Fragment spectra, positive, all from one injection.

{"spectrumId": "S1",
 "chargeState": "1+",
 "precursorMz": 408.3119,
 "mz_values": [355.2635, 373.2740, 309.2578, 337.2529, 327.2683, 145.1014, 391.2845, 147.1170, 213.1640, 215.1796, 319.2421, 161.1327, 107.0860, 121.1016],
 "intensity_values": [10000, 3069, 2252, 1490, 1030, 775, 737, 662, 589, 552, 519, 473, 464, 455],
 "assignment": ["C24H35O2+", "C24H37O3+", "C23H33+", "C24H33O+", "C23H35O+", "C11H13+", "C24H39O4+", "C11H15+", "C16H21+", "C16H23+", "C24H31+", "C12H17+", "C8H11+", "C9H13+"]}
Assignment: Tentatively 12-Ketolithocholic acid, CC(CCC(=O)O)C1CCC2C3CCC4CC(O)CCC4(C)C3CC(=O)C12C (C24H38O4, [M+NH4]+). Likely class: Steroids and steroid derivatives. Eluted at 8.2 min.
Ranked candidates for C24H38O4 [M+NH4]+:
12-Ketolithocholic acid, CC(CCC(=O)O)C1CCC2C3CCC4CC(O)CCC4(C)C3CC(=O)C12C, p=56%
7beta-Hydroxy-12-oxo-5beta-cholan-24-oic Acid, CC(CCC(=O)O)C1CCC2C3C(O)CC4CCCCC4(C)C3CC(=O)C12C, p=7%
3a,7k-chenodeoxy-cholic-acid, CC(CCC(=O)O)C1CCC2C3C(=O)CC4CC(O)CCC4(C)C3CCC12C, p=6%
something else, p=31%

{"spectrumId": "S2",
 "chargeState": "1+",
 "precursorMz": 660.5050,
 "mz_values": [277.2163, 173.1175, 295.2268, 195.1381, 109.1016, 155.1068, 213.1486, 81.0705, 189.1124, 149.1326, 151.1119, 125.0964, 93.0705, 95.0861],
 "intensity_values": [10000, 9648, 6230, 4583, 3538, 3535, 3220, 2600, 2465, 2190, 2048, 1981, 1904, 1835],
 "assignment": ["C18H29O2+", "C9H17O3+", "C18H31O3+", "C12H19O2+", "C8H13+", "C9H15O2+", "C12H21O3+", "C6H9+", "C9H17O4+", "C11H17+", "C10H15O+", "C8H13O+", "C7H9+", "C7H11+"]}
Assignment: Best ion formula, uncertain: C36H70NO9+. This ion alone may not settle the call. Eluted at 9.0 min.

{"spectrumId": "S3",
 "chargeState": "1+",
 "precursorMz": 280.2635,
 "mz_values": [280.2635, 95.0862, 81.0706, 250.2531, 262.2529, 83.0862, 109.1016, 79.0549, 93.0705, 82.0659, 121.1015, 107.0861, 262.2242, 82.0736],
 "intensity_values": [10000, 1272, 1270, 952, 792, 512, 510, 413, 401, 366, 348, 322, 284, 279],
 "assignment": ["precursor", "C7H11+", "C6H9+", "C17H32N+", "C18H32N+", "C6H11+", "C8H13+", "C6H7+", "C7H9+", "C5H8N+", "C9H13+", "C8H11+", "", ""]}
Assignment: Tentatively the lipid SPB 18:2;O2 (C18H35NO2, [M+H-H2O]+). Eluted at 8.2 min.

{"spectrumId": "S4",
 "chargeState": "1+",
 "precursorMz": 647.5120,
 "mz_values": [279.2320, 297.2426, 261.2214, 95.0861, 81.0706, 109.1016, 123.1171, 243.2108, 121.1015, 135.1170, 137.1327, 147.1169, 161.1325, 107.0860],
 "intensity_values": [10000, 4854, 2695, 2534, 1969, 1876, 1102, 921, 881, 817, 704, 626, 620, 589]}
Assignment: Small ions: 161.1325 C12H17+, 147.1169 C11H15+, 137.1327 C10H17+, 135.1170 C10H15+, 123.1171 C9H15+, 121.1015 C9H13+, 109.1016 C8H13+, 107.0860 C8H11+, 95.0861 C7H11+, 81.0706 C6H9+. Formula candidates: C36H71O9+, score 0.23; C35H72N2O6P+, score 0.18. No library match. Eluted at 8.8 min.

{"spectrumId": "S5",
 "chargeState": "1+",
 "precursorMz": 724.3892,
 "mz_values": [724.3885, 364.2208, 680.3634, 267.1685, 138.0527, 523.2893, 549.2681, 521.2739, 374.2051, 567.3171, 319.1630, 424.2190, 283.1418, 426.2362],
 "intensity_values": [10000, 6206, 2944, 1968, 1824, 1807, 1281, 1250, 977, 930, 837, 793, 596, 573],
 "assignment": ["precursor", "", "", "C12H24N2NaO3+", "C5H9NNaO2+", "", "C28H38N4NaO6+", "", "", "", "", "", "", ""]}
Assignment: C36H55N5NaO9+; most likely C36H55N5O9 as [M+Na]+. No structure assigned. This ion alone may not settle the call. Eluted at 8.0 min.

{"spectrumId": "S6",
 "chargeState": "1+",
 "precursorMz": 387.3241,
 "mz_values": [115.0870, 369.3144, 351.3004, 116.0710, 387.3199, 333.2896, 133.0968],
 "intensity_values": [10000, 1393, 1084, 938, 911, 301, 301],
 "assignment": ["C5H11N2O+", "", "C21H39N2O2+", "C5H10NO2+", "precursor", "", ""]}
Assignment: Tentatively 3-hydroxyhexadecanoyl ornithine, CCCCCCCCCCCCCC(O)CC(=O)NC(CCCN)C(=O)O or a related isomer (C21H42N2O4, [M+H]+). Likely class: Carboxylic acids and derivatives. Eluted at 8.0 min.
Ranked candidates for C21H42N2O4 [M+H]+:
3-hydroxyhexadecanoyl ornithine, CCCCCCCCCCCCCC(O)CC(=O)NC(CCCN)C(=O)O, p=62%
something else, p=38%

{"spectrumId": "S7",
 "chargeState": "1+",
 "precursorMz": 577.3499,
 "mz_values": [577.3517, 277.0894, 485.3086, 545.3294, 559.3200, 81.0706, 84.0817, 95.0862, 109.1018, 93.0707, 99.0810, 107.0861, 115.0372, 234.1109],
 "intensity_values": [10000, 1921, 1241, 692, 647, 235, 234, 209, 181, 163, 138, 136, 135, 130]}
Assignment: Small ions: 109.1018 C8H13+, 107.0861 C8H11+, 99.0810 C6H11O+, 95.0862 C7H11+, 93.0707 C7H9+, 84.0817 C5H10N+, 81.0706 C6H9+. No confident formula. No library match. Eluted at 8.8 min.

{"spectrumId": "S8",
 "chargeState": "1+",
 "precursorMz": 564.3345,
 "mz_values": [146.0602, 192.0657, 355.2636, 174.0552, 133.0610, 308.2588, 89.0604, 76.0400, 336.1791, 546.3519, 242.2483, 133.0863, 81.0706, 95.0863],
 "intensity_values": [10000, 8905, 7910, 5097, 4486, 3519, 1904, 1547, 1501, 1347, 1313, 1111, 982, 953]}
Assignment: Small ions: 133.0863 C6H13O3+, 95.0863 C7H11+, 89.0604 C4H9O2+, 81.0706 C6H9+, 76.0400 C2H6NO2+. Often a marker: 89.0604 (polyethylene glycol unit); isomers are possible. No confident formula. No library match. Eluted at 8.9 min.

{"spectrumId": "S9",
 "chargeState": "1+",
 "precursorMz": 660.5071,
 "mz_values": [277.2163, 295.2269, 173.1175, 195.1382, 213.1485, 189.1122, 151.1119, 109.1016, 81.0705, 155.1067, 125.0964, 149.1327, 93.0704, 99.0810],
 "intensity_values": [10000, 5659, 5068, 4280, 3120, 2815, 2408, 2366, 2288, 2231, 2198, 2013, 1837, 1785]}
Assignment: Small ions: 173.1175 C9H17O3+, 151.1119 C10H15O+, 149.1327 C11H17+, 125.0964 C8H13O+, 109.1016 C8H13+, 99.0810 C6H11O+, 93.0704 C7H9+, 81.0705 C6H9+. Formula candidates: C36H70NO9+, score 0.19. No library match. Eluted at 9.0 min.

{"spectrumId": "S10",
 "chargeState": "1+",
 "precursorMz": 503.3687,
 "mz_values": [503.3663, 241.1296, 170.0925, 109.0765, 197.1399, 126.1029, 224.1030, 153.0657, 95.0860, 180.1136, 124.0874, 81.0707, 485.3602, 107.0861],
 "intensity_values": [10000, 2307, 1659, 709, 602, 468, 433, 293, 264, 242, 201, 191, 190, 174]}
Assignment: Small ions: 170.0925 C7H12N3O2+, 126.1029 C6H12N3+, 109.0765 C6H9N2+, 107.0861 C8H11+, 95.0860 C7H11+, 81.0707 C6H9+. No confident formula. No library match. Eluted at 8.6 min.

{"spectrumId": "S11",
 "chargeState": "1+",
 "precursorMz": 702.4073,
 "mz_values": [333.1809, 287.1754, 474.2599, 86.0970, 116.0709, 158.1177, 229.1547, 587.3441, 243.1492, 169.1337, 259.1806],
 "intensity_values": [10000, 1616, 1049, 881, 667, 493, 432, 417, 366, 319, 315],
 "assignment": ["C18H25N2O4+", "C17H23N2O2+", "C25H36N3O6+", "C5H12N+", "C5H10NO2+", "C8H16NO2+", "C11H21N2O3+", "C31H47N4O7+", "", "", ""]}
Assignment: C36H56N5O9+; most likely C36H55N5O9 as [M+H]+. No structure assigned. Likely class: Carboxylic acids and derivatives. Eluted at 8.0 min.

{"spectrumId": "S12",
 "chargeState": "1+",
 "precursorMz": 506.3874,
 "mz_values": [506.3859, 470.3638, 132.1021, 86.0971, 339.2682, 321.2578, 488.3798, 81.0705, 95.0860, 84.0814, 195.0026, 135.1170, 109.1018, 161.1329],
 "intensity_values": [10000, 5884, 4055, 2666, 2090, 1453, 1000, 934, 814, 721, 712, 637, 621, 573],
 "assignment": ["precursor", "C30H48NO3+", "C6H14NO2+", "C5H12N+", "", "", "", "C6H9+", "C7H11+", "C5H10N+", "", "C10H15+", "C8H13+", "C12H17+"]}
Assignment: [M+H]+ of C30H51NO5; probably leucinodeoxycholic acid, CC(C)CC(NC(=O)CCC(C)C1CCC2C3CCC4CC(O)CCC4(C)C3CC(O)C12C)C(=O)O or a near isomer. Likely class: Steroids and steroid derivatives. Eluted at 9.0 min.
Ranked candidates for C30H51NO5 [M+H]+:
leucinodeoxycholic acid, CC(C)CC(NC(=O)CCC(C)C1CCC2C3CCC4CC(O)CCC4(C)C3CC(O)C12C)C(=O)O, p=70%
Ile-DCA, CCC(C)C(NC(=O)CCC(C)C1CCC2C3CCC4CC(O)CCC4(C)C3CC(O)C12C)C(=O)O, p=3%
something else, p=27%

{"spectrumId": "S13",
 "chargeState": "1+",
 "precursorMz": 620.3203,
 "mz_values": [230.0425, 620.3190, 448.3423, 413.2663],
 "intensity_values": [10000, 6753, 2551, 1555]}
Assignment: Formula candidates: C29H51NO11P+, score 0.64. If right, neutral C29H50NO11P, [M+H]+. Assuming C29H51NO11P+: fragment formulas: 448.3423 C27H46NO4+, 413.2663 C19H42O7P+, 230.0425 C5H13NO7P+. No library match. Eluted at 8.4 min.

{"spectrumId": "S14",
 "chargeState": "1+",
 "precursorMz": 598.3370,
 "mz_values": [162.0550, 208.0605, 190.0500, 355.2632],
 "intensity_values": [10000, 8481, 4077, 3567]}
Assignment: Formula candidates: C34H48NO8+, score 0.71. Assuming C34H48NO8+: fragments: 355.2632 C24H35O2+, 208.0605 C10H10NO4+, 190.0500 C10H8NO3+, 162.0550 C9H8NO2+. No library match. Eluted at 8.5 min.

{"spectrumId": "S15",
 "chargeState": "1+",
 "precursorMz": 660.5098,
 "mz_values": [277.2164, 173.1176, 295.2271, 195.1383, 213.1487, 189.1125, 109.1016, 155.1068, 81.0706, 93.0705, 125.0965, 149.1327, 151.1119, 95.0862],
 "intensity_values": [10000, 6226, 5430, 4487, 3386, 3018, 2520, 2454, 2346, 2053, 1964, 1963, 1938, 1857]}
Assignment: Small ions: 173.1176 C9H17O3+, 155.1068 C9H15O2+, 149.1327 C11H17+, 125.0965 C8H13O+, 109.1016 C8H13+, 95.0862 C7H11+, 93.0705 C7H9+, 81.0706 C6H9+. Formula candidates: C42H66N3O3+, score 0.20. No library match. Eluted at 8.9 min.

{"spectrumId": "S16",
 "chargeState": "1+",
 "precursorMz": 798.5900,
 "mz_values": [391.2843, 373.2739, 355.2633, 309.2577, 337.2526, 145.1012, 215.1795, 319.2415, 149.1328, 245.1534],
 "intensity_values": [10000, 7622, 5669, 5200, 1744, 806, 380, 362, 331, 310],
 "assignment": ["C24H39O4+", "C24H37O3+", "C24H35O2+", "C23H33+", "C24H33O+", "C11H13+", "", "", "", ""]}
Assignment: [2M+NH4]+ of C24H38O4; probably 12-Ketolithocholic acid, CC(CCC(=O)O)C1CCC2C3CCC4CC(O)CCC4(C)C3CC(=O)C12C or a near isomer. Likely class: Steroids and steroid derivatives. This ion alone may not settle the call. Eluted at 8.1 min.

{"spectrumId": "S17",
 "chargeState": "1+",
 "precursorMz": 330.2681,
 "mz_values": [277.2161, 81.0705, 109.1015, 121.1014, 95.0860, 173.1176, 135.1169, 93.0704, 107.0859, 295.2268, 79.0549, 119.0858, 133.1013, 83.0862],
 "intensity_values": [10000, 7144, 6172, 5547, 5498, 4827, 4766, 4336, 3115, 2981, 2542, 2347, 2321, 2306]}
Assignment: Small ions: 121.1014 C9H13+, 119.0858 C9H11+, 109.1015 C8H13+, 107.0859 C8H11+, 95.0860 C7H11+, 93.0704 C7H9+, 83.0862 C6H11+, 81.0705 C6H9+, 79.0549 C6H7+. No confident formula. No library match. Eluted at 8.5 min.

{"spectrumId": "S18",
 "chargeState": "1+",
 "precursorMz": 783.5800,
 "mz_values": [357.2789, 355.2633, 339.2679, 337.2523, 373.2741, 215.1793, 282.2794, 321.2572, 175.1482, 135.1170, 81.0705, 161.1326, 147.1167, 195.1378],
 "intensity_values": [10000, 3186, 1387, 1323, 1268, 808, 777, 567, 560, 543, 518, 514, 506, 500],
 "assignment": ["C24H37O2+", "C24H35O2+", "C24H35O+", "C24H33O+", "C24H37O3+", "C16H23+", "", "C24H33+", "C13H19+", "C10H15+", "C6H9+", "C12H17+", "C11H15+", "C12H19O2+"]}
Assignment: Best ion formula, uncertain: C48H79O8+. Eluted at 8.7 min.
Ranked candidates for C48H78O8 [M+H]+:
CC(CCC(=O)O)C1CCC2C3C(O)CC4CC(OC(=O)CCC(C)C5CCC6C7C(O)CC8CC(O)CCC8(C)C7CC(O)C56C)CCC4(C)C3CCC12C, p=8%
CC(CCC(=O)OC1CCC2(C)C(C1)CC(O)C1C2CC(O)C2(C)C(C(C)CCC(=O)O)CCC12)C1CCC2C3CCC4CC(O)CCC4(C)C3CC(O)C12C, p=3%
something else, p=89%

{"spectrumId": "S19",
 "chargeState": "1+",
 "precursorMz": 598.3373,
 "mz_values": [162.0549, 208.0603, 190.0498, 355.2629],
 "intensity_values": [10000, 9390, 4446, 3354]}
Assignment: Formula candidates: C34H48NO8+, score 0.77; C27H53NO11P+, score 0.09. Assuming C34H48NO8+: assigned ions: 355.2629 C24H35O2+, 208.0603 C10H10NO4+, 190.0498 C10H8NO3+, 162.0549 C9H8NO2+. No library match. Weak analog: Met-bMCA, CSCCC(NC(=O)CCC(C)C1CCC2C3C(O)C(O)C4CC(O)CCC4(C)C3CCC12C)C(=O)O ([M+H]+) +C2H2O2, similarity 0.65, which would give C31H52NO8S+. Eluted at 8.4 min.

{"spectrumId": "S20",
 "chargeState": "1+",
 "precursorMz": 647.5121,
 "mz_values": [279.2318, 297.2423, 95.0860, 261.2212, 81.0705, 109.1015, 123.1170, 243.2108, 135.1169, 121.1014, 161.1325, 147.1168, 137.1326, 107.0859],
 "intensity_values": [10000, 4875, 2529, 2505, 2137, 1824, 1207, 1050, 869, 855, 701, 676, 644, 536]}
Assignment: Small ions: 161.1325 C12H17+, 147.1168 C11H15+, 137.1326 C10H17+, 135.1169 C10H15+, 123.1170 C9H15+, 121.1014 C9H13+, 109.1015 C8H13+, 107.0859 C8H11+, 95.0860 C7H11+, 81.0705 C6H9+. Formula candidates: C36H71O9+, score 0.22; C35H72N2O6P+, score 0.18. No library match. Eluted at 8.6 min.

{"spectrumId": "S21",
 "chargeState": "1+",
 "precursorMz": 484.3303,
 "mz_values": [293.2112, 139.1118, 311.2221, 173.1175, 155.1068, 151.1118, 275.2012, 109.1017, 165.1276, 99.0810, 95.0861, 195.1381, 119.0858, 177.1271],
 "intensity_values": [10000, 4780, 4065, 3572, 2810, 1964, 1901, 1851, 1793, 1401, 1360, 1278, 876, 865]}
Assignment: Small ions: 119.0858 C9H11+, 109.1017 C8H13+, 99.0810 C6H11O+, 95.0861 C7H11+. No confident formula. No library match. Eluted at 8.3 min.

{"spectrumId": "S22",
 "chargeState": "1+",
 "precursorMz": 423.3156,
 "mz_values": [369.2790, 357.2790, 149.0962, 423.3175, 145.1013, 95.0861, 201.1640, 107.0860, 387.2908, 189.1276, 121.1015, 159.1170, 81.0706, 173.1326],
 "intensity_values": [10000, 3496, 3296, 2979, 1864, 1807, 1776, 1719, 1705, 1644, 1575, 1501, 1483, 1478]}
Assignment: Small ions: 173.1326 C13H17+, 159.1170 C12H15+, 145.1013 C11H13+, 121.1015 C9H13+, 107.0860 C8H11+, 95.0861 C7H11+, 81.0706 C6H9+. No confident formula. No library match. Eluted at 8.9 min.

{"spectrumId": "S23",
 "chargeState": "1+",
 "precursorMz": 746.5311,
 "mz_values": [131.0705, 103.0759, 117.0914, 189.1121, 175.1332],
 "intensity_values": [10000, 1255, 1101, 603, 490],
 "assignment": ["C6H11O3+", "C5H11O2+", "C6H13O2+", "C9H17O4+", "C9H19O3+"]}
Assignment: C36H76NO14+; most likely C36H72O14 as [M+NH4]+. No structure assigned. Eluted at 8.6 min.
Ranked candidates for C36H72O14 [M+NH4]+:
CC(O)COC(C)COC(C)COC(C)COC(C)COC(C)COC(C)COC(C)COC(C)COC(C)COC(C)COC(C)C(=O)O (in silico), p=10%
CC(O)COC(C)COC(C)COC(C)COC(C)COC(C)COC(C)COC(C)COC(C)COC(C)COC(C)COCCC(=O)O, p=5%
something else, p=85%

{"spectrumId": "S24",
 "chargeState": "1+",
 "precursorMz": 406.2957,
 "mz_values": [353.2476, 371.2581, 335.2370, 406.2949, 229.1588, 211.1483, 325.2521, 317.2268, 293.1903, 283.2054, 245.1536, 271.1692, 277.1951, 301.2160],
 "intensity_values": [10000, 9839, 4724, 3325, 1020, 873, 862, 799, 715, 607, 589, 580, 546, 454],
 "assignment": ["C24H33O2+", "C24H35O3+", "C24H31O+", "precursor", "C16H21O+", "C16H19+", "C23H33O+", "C24H29+", "C21H25O+", "", "C16H21O2+", "", "C21H25+", "C20H29O2+"]}
Assignment: Tentatively 3,12-Diketocholanic acid, CC(CCC(=O)O)C1CCC2C3CCC4CC(=O)CCC4(C)C3CC(=O)C12C or a related isomer (C24H36O4, [M+NH4]+). Likely class: Steroids and steroid derivatives. Eluted at 8.4 min.
Ranked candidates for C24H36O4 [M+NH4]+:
3,12-Diketocholanic acid, CC(CCC(=O)O)C1CCC2C3CCC4CC(=O)CCC4(C)C3CC(=O)C12C, p=42%
3,7-Diketocholanic acid, CC(CCC(=O)O)C1CCC2C3C(=O)CC4CC(=O)CCC4(C)C3CCC12C, p=11%
3,6-Diketocholanic acid, CC(CCC(=O)O)C1CCC2C3CC(=O)C4CC(=O)CCC4(C)C3CCC12C, p=5%
3beta-Hydroxy-19-oxochol-5-en-24-oic Acid, CC(CCC(=O)O)C1CCC2C3CC=C4CC(O)CCC4(C=O)C3CCC12C, p=5%
7,12-Dioxo-5beta-cholan-24-oic acid, CC(CCC(=O)O)C1CCC2C3C(=O)CC4CCCCC4(C)C3CC(=O)C12C, p=4%
something else, p=33%

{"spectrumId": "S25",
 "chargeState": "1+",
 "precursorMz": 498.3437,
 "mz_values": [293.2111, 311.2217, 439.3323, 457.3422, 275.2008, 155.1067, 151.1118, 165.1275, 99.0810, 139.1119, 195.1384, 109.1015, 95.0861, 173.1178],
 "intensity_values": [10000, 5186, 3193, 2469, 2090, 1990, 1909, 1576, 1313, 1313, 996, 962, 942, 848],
 "assignment": ["C18H29O3+", "C18H31O4+", "", "", "C18H27O2+", "C9H15O2+", "C10H15O+", "C11H17O+", "C6H11O+", "C9H15O+", "C12H19O2+", "C8H13+", "C7H11+", "C9H17O3+"]}
Assignment: Best ion formula, uncertain: C27H48NO7+. Eluted at 8.7 min.

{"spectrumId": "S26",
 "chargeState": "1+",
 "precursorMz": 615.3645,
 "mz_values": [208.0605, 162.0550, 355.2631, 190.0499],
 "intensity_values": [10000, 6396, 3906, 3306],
 "assignment": ["C10H10NO4+", "C9H8NO2+", "C24H35O2+", "C10H8NO3+"]}
Assignment: Best ion formula, uncertain: C34H51N2O8+. Likely class: Steroids and steroid derivatives. Eluted at 8.5 min.

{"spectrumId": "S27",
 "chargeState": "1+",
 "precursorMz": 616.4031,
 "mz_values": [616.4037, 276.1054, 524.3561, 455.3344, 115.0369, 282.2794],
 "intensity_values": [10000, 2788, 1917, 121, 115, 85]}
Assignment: Formula candidates: C30H59NNaO10+, score 0.46. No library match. Eluted at 8.7 min.

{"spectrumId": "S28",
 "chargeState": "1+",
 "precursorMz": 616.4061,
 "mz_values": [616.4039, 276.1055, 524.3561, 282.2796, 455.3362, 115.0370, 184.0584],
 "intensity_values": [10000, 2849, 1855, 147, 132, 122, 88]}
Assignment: Formula candidates: C30H59NNaO10+, score 0.10. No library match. Eluted at 8.7 min.

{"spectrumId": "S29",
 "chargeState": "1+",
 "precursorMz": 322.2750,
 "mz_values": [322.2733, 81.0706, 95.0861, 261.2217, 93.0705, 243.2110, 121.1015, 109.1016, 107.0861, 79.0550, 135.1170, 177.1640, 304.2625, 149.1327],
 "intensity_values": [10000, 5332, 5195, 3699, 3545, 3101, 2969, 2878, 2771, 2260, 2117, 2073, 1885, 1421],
 "assignment": ["precursor", "C6H9+", "C7H11+", "C18H29O+", "C7H9+", "C18H27+", "C9H13+", "C8H13+", "C8H11+", "C6H7+", "C10H15+", "C13H21+", "C20H34NO+", "C11H17+"]}
Assignment: Tentatively the lipid NAE 18:3 (C20H35NO2, [M+H]+). Eluted at 8.2 min.

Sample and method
Source: Mus musculus
Instrument: Q Exactive
Study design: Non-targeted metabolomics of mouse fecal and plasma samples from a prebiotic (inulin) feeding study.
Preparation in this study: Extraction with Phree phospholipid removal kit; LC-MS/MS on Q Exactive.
Extract: Phree phospholipid removal kit
Treatment: inulin prebiotic
Material: feces
Title: Plasma and Fecal Samples
Tags: metabolomics, plasma
